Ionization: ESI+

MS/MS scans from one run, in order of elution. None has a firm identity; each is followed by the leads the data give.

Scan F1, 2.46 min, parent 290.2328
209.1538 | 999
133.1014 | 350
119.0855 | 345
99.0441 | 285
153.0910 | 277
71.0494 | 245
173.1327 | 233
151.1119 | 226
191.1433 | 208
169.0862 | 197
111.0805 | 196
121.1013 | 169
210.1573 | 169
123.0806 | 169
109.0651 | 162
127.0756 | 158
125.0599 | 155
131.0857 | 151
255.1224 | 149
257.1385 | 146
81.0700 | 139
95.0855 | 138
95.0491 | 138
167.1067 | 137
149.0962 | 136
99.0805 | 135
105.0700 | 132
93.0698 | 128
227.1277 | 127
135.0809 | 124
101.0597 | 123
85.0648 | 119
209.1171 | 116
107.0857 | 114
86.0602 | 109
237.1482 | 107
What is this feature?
Tentative composition C15H32NO4+. (p = 0.74).
Peak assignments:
  m/z 71.0494 C4H7O+
  m/z 81.0700 C6H9+
  m/z 85.0648 C5H9O+
  m/z 93.0698 C7H9+
  m/z 95.0491 C6H7O+
  m/z 95.0855 C7H11+
  m/z 99.0441 C5H7O2+
  m/z 99.0805 C6H11O+
  m/z 101.0597 C5H9O2+
  m/z 105.0700 C8H9+
  m/z 107.0857 C8H11+
  m/z 109.0651 C7H9O+
  m/z 111.0805 C7H11O+
  m/z 119.0855 C9H11+
  m/z 121.1013 C9H13+
  m/z 123.0806 C8H11O+
  m/z 125.0599 C7H9O2+
  m/z 127.0756 C7H11O2+
  m/z 131.0857 C10H11+
  m/z 133.1014 C10H13+
  m/z 135.0809 C9H11O+
  m/z 149.0962 C10H13O+
  m/z 151.1119 C10H15O+
  m/z 153.0910 C9H13O2+
  m/z 173.1327 C13H17+
  m/z 191.1433 C13H19O+ loss of C2H13NO3
  m/z 209.1538 C13H21O2+ loss of C2H11NO2

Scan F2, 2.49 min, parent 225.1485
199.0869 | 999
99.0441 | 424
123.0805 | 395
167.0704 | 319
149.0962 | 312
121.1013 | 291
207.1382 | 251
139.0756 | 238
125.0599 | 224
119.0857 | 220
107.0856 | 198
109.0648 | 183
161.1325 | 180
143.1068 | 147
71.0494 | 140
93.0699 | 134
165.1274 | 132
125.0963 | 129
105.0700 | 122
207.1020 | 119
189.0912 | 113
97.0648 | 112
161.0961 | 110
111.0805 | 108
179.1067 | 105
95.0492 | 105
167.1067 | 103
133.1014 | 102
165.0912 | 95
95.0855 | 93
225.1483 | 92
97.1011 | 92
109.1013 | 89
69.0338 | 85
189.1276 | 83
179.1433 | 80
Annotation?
The ion is C13H21O3+. (p = 1.00).
Peak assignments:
  m/z 69.0338 C4H5O+
  m/z 71.0494 C4H7O+
  m/z 93.0699 C7H9+
  m/z 95.0492 C6H7O+
  m/z 95.0855 C7H11+
  m/z 97.0648 C6H9O+
  m/z 97.1011 C7H13+
  m/z 99.0441 C5H7O2+
  m/z 105.0700 C8H9+
  m/z 107.0856 C8H11+
  m/z 109.0648 C7H9O+
  m/z 109.1013 C8H13+
  m/z 111.0805 C7H11O+
  m/z 119.0857 C9H11+
  m/z 121.1013 C9H13+
  m/z 123.0805 C8H11O+
  m/z 125.0599 C7H9O2+
  m/z 125.0963 C8H13O+
  m/z 133.1014 C10H13+ loss of C3H8O3
  m/z 139.0756 C8H11O2+ loss of C5H10O
  m/z 143.1068 C8H15O2+ loss of C5H6O
  m/z 149.0962 C10H13O+ loss of C3H8O2
  m/z 161.0961 C11H13O+ loss of C2H8O2
  m/z 161.1325 C12H17+ loss of CH2O2 + H2O
  m/z 165.0912 C10H13O2+ loss of C3H8O
  m/z 165.1274 C11H17O+ loss of C2H4O2
  m/z 167.0704 C9H11O3+ loss of C4H10
  m/z 167.1067 C10H15O2+ loss of C3H6O
  m/z 179.1067 C11H15O2+ loss of C2H6O
  m/z 179.1433 C12H19O+ loss of CH2O2
  m/z 189.1276 C13H17O+ loss of 2 H2O
  m/z 207.1382 C13H19O2+ loss of H2O
  m/z 225.1483 precursor

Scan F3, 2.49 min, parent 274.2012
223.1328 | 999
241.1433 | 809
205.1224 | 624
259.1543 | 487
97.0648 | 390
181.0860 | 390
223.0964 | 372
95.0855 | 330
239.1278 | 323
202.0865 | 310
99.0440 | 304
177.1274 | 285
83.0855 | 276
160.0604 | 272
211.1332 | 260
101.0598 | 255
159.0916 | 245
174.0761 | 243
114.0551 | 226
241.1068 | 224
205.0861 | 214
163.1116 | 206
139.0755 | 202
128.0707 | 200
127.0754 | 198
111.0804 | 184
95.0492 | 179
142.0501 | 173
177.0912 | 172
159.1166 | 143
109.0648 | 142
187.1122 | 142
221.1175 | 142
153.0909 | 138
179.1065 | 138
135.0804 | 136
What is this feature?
The ion is C14H28NO4+. A better scan would help confirm this.

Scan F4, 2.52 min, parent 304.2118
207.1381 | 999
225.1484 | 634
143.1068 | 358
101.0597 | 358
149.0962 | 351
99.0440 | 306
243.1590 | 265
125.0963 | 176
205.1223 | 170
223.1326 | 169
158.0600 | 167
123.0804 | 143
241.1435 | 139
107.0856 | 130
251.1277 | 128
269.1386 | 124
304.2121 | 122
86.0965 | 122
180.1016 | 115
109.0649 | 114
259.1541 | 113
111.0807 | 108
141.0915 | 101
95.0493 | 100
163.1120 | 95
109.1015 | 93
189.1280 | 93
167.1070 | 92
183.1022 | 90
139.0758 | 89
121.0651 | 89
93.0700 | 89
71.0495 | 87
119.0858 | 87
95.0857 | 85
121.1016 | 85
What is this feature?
Ion C15H30NO5+, likely [M+NH4]+ of C15H26O5; structure open. (p = 0.80).
Peak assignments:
  m/z 71.0495 C4H7O+
  m/z 93.0700 C7H9+
  m/z 95.0493 C6H7O+
  m/z 95.0857 C7H11+
  m/z 99.0440 C5H7O2+
  m/z 101.0597 C5H9O2+
  m/z 107.0856 C8H11+
  m/z 109.0649 C7H9O+
  m/z 109.1015 C8H13+
  m/z 111.0807 C7H11O+
  m/z 119.0858 C9H11+
  m/z 121.0651 C8H9O+
  m/z 121.1016 C9H13+
  m/z 123.0804 C8H11O+
  m/z 125.0963 C8H13O+
  m/z 139.0758 C8H11O2+
  m/z 141.0915 C8H13O2+
  m/z 143.1068 C8H15O2+
  m/z 149.0962 C10H13O+
  m/z 163.1120 C11H15O+
  m/z 167.1070 C10H15O2+
  m/z 189.1280 C13H17O+
  m/z 205.1223 C13H17O2+ loss of C2H13NO3
  m/z 207.1381 C13H19O2+ loss of C2H11NO3
  m/z 223.1326 C13H19O3+ loss of C2H11NO2
  m/z 225.1484 C13H21O3+ loss of C2H9NO2
  m/z 241.1435 C13H21O4+ loss of C2H9NO
  m/z 243.1590 C13H23O4+ loss of C2H7NO
  m/z 259.1541 C13H23O5+ loss of C2H7N
  m/z 304.2121 precursor

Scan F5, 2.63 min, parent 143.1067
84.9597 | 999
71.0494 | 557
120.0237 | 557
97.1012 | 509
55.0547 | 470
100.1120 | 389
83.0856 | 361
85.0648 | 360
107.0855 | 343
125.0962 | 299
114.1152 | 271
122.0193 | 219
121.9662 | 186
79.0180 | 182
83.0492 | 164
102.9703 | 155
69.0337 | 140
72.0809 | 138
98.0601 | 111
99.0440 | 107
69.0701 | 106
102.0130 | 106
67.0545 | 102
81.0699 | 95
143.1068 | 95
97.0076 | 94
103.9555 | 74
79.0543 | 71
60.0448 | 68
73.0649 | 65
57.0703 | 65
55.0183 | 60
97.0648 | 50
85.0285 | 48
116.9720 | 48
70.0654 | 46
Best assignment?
Tentative composition C8H15O2+. (p = 0.59).
Peak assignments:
  m/z 55.0183 C3H3O+ loss of C5H12O
  m/z 55.0547 C4H7+ loss of C4H8O2
  m/z 57.0703 C4H9+ loss of C4H6O2
  m/z 67.0545 C5H7+ loss of C3H8O2
  m/z 69.0337 C4H5O+ loss of C4H10O
  m/z 69.0701 C5H9+ loss of C3H6O2
  m/z 71.0494 C4H7O+ loss of C4H8O
  m/z 73.0649 C4H9O+ loss of C4H6O
  m/z 79.0543 C6H7+ loss of C2H8O2
  m/z 81.0699 C6H9+ loss of C2H6O2
  m/z 83.0492 C5H7O+ loss of C3H8O
  m/z 83.0856 C6H11+ loss of C2H4O2
  m/z 85.0285 C4H5O2+ loss of C4H10
  m/z 85.0648 C5H9O+ loss of C3H6O
  m/z 97.0648 C6H9O+ loss of C2H6O
  m/z 97.1012 C7H13+ loss of CH2O2
  m/z 99.0440 C5H7O2+ loss of C3H8
  m/z 107.0855 C8H11+ loss of 2 H2O
  m/z 125.0962 C8H13O+ loss of H2O
  m/z 143.1068 precursor

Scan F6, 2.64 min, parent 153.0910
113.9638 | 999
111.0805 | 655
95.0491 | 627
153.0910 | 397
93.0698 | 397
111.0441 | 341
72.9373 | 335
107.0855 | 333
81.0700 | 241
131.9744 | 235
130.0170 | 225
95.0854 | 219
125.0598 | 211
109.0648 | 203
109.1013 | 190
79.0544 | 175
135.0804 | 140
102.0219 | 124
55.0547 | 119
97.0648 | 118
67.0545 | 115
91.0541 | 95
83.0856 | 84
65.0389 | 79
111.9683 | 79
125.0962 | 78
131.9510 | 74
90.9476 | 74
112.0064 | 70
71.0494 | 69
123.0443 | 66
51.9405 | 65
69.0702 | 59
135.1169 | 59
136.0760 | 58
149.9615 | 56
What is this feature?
Ion C9H13O2+, likely [M+H]+ of C9H12O2; structure open. (p = 0.79).
Peak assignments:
  m/z 55.0547 C4H7+ loss of C5H6O2
  m/z 65.0389 C5H5+ loss of C4H8O2
  m/z 67.0545 C5H7+ loss of C4H6O2
  m/z 69.0702 C5H9+ loss of C4H4O2
  m/z 71.0494 C4H7O+ loss of C5H6O
  m/z 79.0544 C6H7+ loss of C3H6O2
  m/z 81.0700 C6H9+ loss of C3H4O2
  m/z 83.0856 C6H11+ loss of C3H2O2
  m/z 91.0541 C7H7+ loss of C2H6O2
  m/z 93.0698 C7H9+ loss of C2H4O2
  m/z 95.0491 C6H7O+ loss of C3H6O
  m/z 95.0854 C7H11+ loss of C2H2O2
  m/z 97.0648 C6H9O+ loss of C3H4O
  m/z 107.0855 C8H11+ loss of CH2O2
  m/z 109.0648 C7H9O+ loss of C2H4O
  m/z 109.1013 C8H13+ loss of CO2
  m/z 111.0441 C6H7O2+ loss of C3H6
  m/z 111.0805 C7H11O+ loss of C2H2O
  m/z 123.0443 C7H7O2+ loss of C2H6
  m/z 125.0598 C7H9O2+ loss of C2H4
  m/z 125.0962 C8H13O+ loss of CO
  m/z 135.0804 C9H11O+ loss of H2O
  m/z 153.0910 precursor
Possible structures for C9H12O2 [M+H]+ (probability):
  0.08 2-Propenyl 2,4-hexadienoate, C=CCOC(=O)C=CC=CC
  0.03 4-(5-methyl-2-furanyl)-2-butanone, CC(=O)CCc1ccc(C)o1
  0.89 not listed

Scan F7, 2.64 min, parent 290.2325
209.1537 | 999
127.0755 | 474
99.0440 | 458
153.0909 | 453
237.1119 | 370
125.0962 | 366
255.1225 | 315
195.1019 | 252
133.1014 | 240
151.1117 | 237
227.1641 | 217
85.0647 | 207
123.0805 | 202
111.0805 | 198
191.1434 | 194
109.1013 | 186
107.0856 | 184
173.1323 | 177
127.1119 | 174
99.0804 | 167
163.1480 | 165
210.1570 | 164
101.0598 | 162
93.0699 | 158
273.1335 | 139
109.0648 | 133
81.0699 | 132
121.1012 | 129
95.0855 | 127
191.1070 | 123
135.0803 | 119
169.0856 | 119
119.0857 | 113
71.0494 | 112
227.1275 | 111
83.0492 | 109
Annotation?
Tentative composition C15H32NO4+. (p = 0.74).
Peak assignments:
  m/z 71.0494 C4H7O+
  m/z 81.0699 C6H9+
  m/z 83.0492 C5H7O+
  m/z 85.0647 C5H9O+
  m/z 93.0699 C7H9+
  m/z 95.0855 C7H11+
  m/z 99.0440 C5H7O2+
  m/z 99.0804 C6H11O+
  m/z 101.0598 C5H9O2+
  m/z 107.0856 C8H11+
  m/z 109.0648 C7H9O+
  m/z 109.1013 C8H13+
  m/z 111.0805 C7H11O+
  m/z 119.0857 C9H11+
  m/z 121.1012 C9H13+
  m/z 123.0805 C8H11O+
  m/z 125.0962 C8H13O+
  m/z 127.0755 C7H11O2+
  m/z 127.1119 C8H15O+
  m/z 133.1014 C10H13+
  m/z 135.0803 C9H11O+
  m/z 151.1117 C10H15O+
  m/z 153.0909 C9H13O2+
  m/z 163.1480 C12H19+
  m/z 173.1323 C13H17+
  m/z 191.1434 C13H19O+ loss of C2H13NO3
  m/z 209.1537 C13H21O2+ loss of C2H11NO2
  m/z 227.1641 C13H23O3+ loss of C2H9NO

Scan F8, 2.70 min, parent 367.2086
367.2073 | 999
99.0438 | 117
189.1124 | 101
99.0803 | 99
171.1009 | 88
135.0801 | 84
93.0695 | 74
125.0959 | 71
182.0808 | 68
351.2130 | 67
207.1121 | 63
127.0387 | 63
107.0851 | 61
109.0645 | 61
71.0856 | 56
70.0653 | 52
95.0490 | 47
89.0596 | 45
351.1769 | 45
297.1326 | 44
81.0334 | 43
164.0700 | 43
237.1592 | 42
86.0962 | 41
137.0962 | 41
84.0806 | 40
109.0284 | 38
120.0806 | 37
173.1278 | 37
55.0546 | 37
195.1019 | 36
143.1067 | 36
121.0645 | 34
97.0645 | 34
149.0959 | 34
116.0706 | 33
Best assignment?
Small ions: 149.0959 C10H13O+, 143.1067 C8H15O2+, 137.0962 C9H13O+, 135.0801 C9H11O+, 127.0387 C6H7O3+, 125.0959 C8H13O+, 121.0645 C8H9O+, 120.0806 C8H10N+, 116.0706 C5H10NO2+, 109.0645 C7H9O+, 109.0284 C6H5O2+, 107.0851 C8H11+, 99.0803 C6H11O+, 99.0438 C5H7O2+, 97.0645 C6H9O+, 95.0490 C6H7O+, 93.0695 C7H9+, 89.0596 C4H9O2+, 86.0962 C5H12N+, 84.0806 C5H10N+, 81.0334 C5H5O+, 71.0856 C5H11+, 70.0653 C4H8N+, 55.0546 C4H7+. No formula scored well. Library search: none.

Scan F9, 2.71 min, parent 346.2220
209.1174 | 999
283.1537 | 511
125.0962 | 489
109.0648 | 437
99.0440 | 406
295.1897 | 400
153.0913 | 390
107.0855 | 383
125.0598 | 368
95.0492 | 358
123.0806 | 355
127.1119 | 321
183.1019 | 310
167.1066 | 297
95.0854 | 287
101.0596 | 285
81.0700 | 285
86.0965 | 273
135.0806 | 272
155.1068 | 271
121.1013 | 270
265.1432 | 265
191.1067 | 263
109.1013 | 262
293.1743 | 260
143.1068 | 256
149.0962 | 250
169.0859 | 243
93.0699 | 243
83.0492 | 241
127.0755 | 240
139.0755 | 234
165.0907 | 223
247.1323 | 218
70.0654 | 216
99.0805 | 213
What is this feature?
Tentative composition C17H32NO6+. (p = 0.81).
Peak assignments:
  m/z 81.0700 C6H9+
  m/z 83.0492 C5H7O+
  m/z 93.0699 C7H9+
  m/z 95.0492 C6H7O+
  m/z 95.0854 C7H11+
  m/z 99.0440 C5H7O2+
  m/z 99.0805 C6H11O+
  m/z 101.0596 C5H9O2+
  m/z 107.0855 C8H11+
  m/z 109.0648 C7H9O+
  m/z 109.1013 C8H13+
  m/z 121.1013 C9H13+
  m/z 123.0806 C8H11O+
  m/z 125.0598 C7H9O2+
  m/z 125.0962 C8H13O+
  m/z 127.0755 C7H11O2+
  m/z 127.1119 C8H15O+
  m/z 135.0806 C9H11O+
  m/z 139.0755 C8H11O2+
  m/z 143.1068 C8H15O2+
  m/z 149.0962 C10H13O+
  m/z 153.0913 C9H13O2+
  m/z 155.1068 C9H15O2+
  m/z 165.0907 C10H13O2+
  m/z 167.1066 C10H15O2+
  m/z 169.0859 C9H13O3+
  m/z 183.1019 C10H15O3+
  m/z 247.1323 C15H19O3+ loss of C2H13NO3
  m/z 265.1432 C15H21O4+ loss of C2H11NO2
  m/z 283.1537 C15H23O5+ loss of C2H9NO
  m/z 293.1743 C17H25O4+ loss of 2 H2O + NH3

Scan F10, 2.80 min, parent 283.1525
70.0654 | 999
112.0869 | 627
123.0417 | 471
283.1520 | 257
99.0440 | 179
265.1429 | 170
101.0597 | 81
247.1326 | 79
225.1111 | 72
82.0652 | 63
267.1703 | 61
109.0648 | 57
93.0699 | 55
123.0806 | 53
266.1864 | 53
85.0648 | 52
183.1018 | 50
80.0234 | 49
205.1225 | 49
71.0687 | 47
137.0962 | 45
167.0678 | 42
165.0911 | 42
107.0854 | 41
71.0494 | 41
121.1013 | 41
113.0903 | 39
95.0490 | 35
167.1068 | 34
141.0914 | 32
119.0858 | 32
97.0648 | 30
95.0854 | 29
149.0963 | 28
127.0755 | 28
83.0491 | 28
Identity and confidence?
Mass differences fit H2O to 265.1429. Small ions: 123.0806 C8H11O+, 112.0869 C5H10N3+, 109.0648 C7H9O+, 101.0597 C5H9O2+, 99.0440 C5H7O2+, 93.0699 C7H9+, 85.0648 C5H9O+, 82.0652 C5H8N+, 70.0654 C4H8N+. No formula scored well. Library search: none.

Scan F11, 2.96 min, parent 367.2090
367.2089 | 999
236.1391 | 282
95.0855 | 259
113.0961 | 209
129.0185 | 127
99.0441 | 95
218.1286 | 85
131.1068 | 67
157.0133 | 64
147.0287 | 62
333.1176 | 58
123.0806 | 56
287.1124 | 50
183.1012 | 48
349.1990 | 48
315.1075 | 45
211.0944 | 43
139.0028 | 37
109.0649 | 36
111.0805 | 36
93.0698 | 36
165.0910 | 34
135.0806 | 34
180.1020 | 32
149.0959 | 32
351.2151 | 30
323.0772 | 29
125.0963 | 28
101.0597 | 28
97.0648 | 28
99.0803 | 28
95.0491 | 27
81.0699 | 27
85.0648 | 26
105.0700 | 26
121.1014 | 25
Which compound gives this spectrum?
Tentative composition C18H32NaO6+. (p = 0.66).
Peak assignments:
  m/z 81.0699 C6H9+
  m/z 85.0648 C5H9O+
  m/z 93.0698 C7H9+
  m/z 95.0491 C6H7O+
  m/z 95.0855 C7H11+
  m/z 97.0648 C6H9O+
  m/z 99.0441 C5H7O2+
  m/z 99.0803 C6H11O+
  m/z 101.0597 C5H9O2+
  m/z 105.0700 C8H9+
  m/z 109.0649 C7H9O+
  m/z 111.0805 C7H11O+
  m/z 113.0961 C7H13O+
  m/z 121.1014 C9H13+
  m/z 123.0806 C8H11O+
  m/z 125.0963 C8H13O+
  m/z 129.0185 C5H5O4+
  m/z 131.1068 C7H15O2+
  m/z 135.0806 C9H11O+
  m/z 147.0287 C5H7O5+
  m/z 149.0959 C10H13O+
  m/z 157.0133 C6H5O5+
  m/z 165.0910 C10H13O2+
  m/z 183.1012 C10H15O3+
  m/z 211.0944 C9H16NaO4+
  m/z 349.1990 C18H30NaO5+ loss of H2O
  m/z 367.2089 precursor

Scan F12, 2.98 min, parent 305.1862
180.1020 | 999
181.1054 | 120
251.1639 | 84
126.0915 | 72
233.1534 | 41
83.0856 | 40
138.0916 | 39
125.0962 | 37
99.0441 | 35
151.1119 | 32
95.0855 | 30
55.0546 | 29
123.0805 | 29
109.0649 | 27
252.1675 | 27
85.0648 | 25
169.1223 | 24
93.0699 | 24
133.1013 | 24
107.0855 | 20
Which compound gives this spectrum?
Tentative composition C17H25N2O3+. A better scan would help confirm this. (p = 0.89).
Peak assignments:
  m/z 83.0856 C6H11+
  m/z 126.0915 C7H12NO+
  m/z 180.1020 C10H14NO2+
  m/z 233.1534 C15H21O2+ loss of C2H4N2O
  m/z 251.1639 C15H23O3+ loss of C2H2N2

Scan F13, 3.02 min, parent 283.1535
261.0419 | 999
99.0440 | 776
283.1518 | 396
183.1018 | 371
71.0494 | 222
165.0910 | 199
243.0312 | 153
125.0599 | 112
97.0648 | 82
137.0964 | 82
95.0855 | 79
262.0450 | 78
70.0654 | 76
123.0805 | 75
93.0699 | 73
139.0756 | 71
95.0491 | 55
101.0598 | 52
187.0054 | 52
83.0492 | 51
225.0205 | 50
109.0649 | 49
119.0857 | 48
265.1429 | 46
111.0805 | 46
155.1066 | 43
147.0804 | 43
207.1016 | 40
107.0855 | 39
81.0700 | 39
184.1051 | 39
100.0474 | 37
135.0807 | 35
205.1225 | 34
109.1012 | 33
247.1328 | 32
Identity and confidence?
The ion is C15H23O5+. A better scan would help confirm this. (p = 0.95).
Peak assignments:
  m/z 71.0494 C4H7O+
  m/z 83.0492 C5H7O+
  m/z 93.0699 C7H9+
  m/z 95.0491 C6H7O+
  m/z 95.0855 C7H11+
  m/z 97.0648 C6H9O+
  m/z 99.0440 C5H7O2+
  m/z 101.0598 C5H9O2+
  m/z 109.0649 C7H9O+
  m/z 111.0805 C7H11O+
  m/z 119.0857 C9H11+
  m/z 123.0805 C8H11O+
  m/z 125.0599 C7H9O2+
  m/z 137.0964 C9H13O+
  m/z 139.0756 C8H11O2+
  m/z 147.0804 C10H11O+
  m/z 155.1066 C9H15O2+
  m/z 165.0910 C10H13O2+
  m/z 183.1018 C10H15O3+
  m/z 207.1016 C12H15O3+ loss of C3H8O2
  m/z 265.1429 C15H21O4+ loss of H2O
  m/z 283.1518 precursor
Possible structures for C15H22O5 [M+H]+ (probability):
  0.12 2,5,8,11,14-Pentadecanepentone, CC(=O)CCC(=O)CCC(=O)CCC(=O)CCC(C)=O
  0.06 4,4-bis(2-oxopropyl)nonane-2,5,8-trione, CC(=O)CCC(=O)C(CC(C)=O)(CC(C)=O)CC(C)=O
  0.82 not listed

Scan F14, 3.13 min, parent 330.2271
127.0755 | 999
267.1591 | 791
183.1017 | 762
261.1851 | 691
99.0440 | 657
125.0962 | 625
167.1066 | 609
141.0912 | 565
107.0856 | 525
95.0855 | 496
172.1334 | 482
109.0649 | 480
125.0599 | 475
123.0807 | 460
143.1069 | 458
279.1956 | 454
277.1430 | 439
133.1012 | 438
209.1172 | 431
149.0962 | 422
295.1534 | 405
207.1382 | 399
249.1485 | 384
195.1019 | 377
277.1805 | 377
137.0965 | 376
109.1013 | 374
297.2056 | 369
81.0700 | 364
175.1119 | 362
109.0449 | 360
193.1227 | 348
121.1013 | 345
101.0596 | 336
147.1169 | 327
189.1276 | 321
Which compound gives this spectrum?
Tentative composition C17H32NO5+. (p = 0.81).
Peak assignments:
  m/z 81.0700 C6H9+
  m/z 95.0855 C7H11+
  m/z 99.0440 C5H7O2+
  m/z 101.0596 C5H9O2+
  m/z 107.0856 C8H11+
  m/z 109.0649 C7H9O+
  m/z 109.1013 C8H13+
  m/z 121.1013 C9H13+
  m/z 123.0807 C8H11O+
  m/z 125.0599 C7H9O2+
  m/z 125.0962 C8H13O+
  m/z 127.0755 C7H11O2+
  m/z 133.1012 C10H13+
  m/z 137.0965 C9H13O+
  m/z 141.0912 C8H13O2+
  m/z 143.1069 C8H15O2+
  m/z 147.1169 C11H15+
  m/z 149.0962 C10H13O+
  m/z 167.1066 C10H15O2+
  m/z 172.1334 C9H18NO2+
  m/z 175.1119 C12H15O+
  m/z 183.1017 C10H15O3+
  m/z 249.1485 C15H21O3+ loss of C2H11NO2
  m/z 267.1591 C15H23O4+ loss of C2H9NO
  m/z 277.1805 C17H25O3+ loss of 2 H2O + NH3

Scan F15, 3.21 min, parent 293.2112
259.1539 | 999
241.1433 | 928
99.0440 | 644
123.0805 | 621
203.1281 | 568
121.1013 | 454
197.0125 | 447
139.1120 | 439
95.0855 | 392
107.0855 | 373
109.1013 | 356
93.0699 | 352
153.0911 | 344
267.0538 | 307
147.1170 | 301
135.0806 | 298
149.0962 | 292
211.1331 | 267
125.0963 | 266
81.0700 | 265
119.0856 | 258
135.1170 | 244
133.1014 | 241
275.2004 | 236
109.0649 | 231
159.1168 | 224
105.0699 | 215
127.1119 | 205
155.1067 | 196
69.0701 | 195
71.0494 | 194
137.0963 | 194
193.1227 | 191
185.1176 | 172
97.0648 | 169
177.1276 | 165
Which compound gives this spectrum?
The ion is C18H29O3+. (p = 1.00).
Peak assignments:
  m/z 69.0701 C5H9+
  m/z 71.0494 C4H7O+
  m/z 81.0700 C6H9+
  m/z 93.0699 C7H9+
  m/z 95.0855 C7H11+
  m/z 97.0648 C6H9O+
  m/z 99.0440 C5H7O2+
  m/z 105.0699 C8H9+
  m/z 107.0855 C8H11+
  m/z 109.0649 C7H9O+
  m/z 109.1013 C8H13+
  m/z 119.0856 C9H11+
  m/z 121.1013 C9H13+
  m/z 123.0805 C8H11O+
  m/z 125.0963 C8H13O+
  m/z 127.1119 C8H15O+
  m/z 133.1014 C10H13+
  m/z 135.0806 C9H11O+
  m/z 135.1170 C10H15+
  m/z 137.0963 C9H13O+
  m/z 139.1120 C9H15O+
  m/z 147.1170 C11H15+
  m/z 149.0962 C10H13O+
  m/z 153.0911 C9H13O2+
  m/z 155.1067 C9H15O2+
  m/z 159.1168 C12H15+
  m/z 177.1276 C12H17O+
  m/z 185.1176 C10H17O3+
  m/z 193.1227 C12H17O2+
  m/z 211.1331 C12H19O3+ loss of C6H10
  m/z 275.2004 C18H27O2+ loss of H2O
